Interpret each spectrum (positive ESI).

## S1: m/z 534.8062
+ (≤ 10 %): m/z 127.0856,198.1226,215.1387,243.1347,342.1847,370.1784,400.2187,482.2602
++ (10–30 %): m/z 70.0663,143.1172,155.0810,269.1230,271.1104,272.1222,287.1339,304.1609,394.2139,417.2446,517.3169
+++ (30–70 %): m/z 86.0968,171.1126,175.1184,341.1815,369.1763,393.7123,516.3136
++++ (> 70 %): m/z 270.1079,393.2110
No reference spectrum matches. No confident formula. Small ions: 171.1126 C8H15N2O2+, 155.0810 C7H11N2O2+, 143.1172 C7H15N2O+, 86.0968 C5H12N+. Commonly read as 86.0968 (leucine or isoleucine immonium), though other structures fit. Elutes at 3.5 min.

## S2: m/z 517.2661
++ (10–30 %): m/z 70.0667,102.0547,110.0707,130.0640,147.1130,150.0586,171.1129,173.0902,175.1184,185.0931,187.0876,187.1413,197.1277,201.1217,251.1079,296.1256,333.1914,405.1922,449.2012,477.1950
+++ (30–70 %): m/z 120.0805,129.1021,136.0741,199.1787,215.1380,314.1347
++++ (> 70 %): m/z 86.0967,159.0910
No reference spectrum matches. No confident formula. Mass differences fit C5H8 to 449.2012. Small ions: 159.0910 C10H11N2+, 130.0640 C9H8N+, 110.0707 C5H8N3+, 102.0547 C4H8NO2+, 86.0967 C5H12N+. Commonly read as 159.0910 (tryptophan immonium), 130.0640 (indole methylene), 110.0707 (histidine immonium), though other structures fit. Elutes at 3.5 min.

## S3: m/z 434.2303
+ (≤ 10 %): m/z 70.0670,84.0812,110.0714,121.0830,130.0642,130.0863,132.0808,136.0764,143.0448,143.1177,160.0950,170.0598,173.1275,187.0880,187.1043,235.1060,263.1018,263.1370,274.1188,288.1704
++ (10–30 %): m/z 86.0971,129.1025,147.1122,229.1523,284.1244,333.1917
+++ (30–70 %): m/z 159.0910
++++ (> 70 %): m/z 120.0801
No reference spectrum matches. No confident formula. Small ions: 159.0910 C10H11N2+, 147.1122 C6H15N2O2+, 143.1177 C7H15N2O+, 143.0448 C5H7N2O3+, 132.0808 C9H10N+, 130.0863 C6H12NO2+, 130.0642 C9H8N+. Commonly read as 159.0910 (tryptophan immonium), though other structures fit. Elutes at 3.5 min.

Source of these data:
Organism: Mus musculus
Mass spectrometer: impact
Method: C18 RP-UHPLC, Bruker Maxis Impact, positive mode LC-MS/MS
